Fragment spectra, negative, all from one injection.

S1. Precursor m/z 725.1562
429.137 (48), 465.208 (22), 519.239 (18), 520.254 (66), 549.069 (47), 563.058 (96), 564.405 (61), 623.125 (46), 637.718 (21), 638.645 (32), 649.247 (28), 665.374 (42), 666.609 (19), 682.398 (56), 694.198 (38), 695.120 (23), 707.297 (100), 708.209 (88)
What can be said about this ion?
Best ion formula, uncertain: C31H33O20-. This scan alone may not settle the call. Some main peaks are unassigned, so the spectrum may be mixed. Elutes at 2402 s. CE 35.

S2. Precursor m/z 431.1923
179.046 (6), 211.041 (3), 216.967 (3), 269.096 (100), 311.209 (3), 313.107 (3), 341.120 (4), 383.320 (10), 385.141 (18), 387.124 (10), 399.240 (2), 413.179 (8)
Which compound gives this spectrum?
Formula candidates: C21H27N4O6- (score 0.09, explains 46%). Elutes at 2402 s. CE 35.

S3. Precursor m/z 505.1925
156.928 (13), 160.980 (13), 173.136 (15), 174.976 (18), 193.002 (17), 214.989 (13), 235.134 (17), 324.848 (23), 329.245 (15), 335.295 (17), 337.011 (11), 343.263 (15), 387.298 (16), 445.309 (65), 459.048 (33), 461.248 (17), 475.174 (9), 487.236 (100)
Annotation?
Best ion formula, uncertain: C22H33O13-. Some main peaks are unassigned, so the spectrum may be mixed. Elutes at 2402 s. CE 35.

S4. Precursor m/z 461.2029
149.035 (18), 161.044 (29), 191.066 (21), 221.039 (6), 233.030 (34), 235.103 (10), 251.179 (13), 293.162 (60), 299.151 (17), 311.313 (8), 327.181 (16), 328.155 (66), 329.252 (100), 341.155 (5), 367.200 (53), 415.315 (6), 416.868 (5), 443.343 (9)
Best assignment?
Best ion formula, uncertain: C21H33O11-. Elutes at 2414 s. CE 35.

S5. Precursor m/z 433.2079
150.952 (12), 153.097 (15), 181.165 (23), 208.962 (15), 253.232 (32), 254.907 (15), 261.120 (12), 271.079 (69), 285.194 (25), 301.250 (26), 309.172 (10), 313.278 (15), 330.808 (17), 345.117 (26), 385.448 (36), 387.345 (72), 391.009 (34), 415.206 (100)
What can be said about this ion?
Best ion formula, uncertain: C20H33O10-. This scan alone may not settle the call. Some main peaks are unassigned, so the spectrum may be mixed. Elutes at 2415 s. CE 35.

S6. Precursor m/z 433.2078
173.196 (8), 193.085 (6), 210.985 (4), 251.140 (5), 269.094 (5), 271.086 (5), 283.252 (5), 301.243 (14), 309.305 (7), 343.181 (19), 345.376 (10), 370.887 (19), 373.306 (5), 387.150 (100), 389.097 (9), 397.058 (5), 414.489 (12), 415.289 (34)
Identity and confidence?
Best ion formula, uncertain: C20H33O10-. This scan alone may not settle the call. Some main peaks are unassigned, so the spectrum may be mixed. Elutes at 2416 s. CE 35.

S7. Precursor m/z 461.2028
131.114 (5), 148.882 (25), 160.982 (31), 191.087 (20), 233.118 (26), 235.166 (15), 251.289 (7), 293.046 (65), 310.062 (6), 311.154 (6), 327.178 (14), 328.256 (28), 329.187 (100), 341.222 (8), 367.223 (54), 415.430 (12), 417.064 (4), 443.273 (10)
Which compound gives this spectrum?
Best ion formula, uncertain: C21H33O11-. This scan alone may not settle the call. Some main peaks are unassigned, so the spectrum may be mixed. Elutes at 2416 s. CE 35.

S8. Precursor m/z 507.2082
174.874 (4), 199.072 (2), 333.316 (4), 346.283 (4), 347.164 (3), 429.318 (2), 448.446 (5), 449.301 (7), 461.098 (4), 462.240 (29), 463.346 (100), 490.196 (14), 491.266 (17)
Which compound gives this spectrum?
Best ion formula, uncertain: C22H35O13-. Another ion of the same compound would help confirm this. Some main peaks are unassigned, so the spectrum may be mixed. Elutes at 2416 s. CE 35.

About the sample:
Listed for the study as a whole: Petroselinum crispum, blank sample
Acquired on: LTQ-FT (Thermo Fisher Scientific)
Run details: tissue: shoot; organism: Petroselinum crispum; cultivar: Paramount; treatment: greenhouse grown
Study: LC-MS analysis of parsley
Accession: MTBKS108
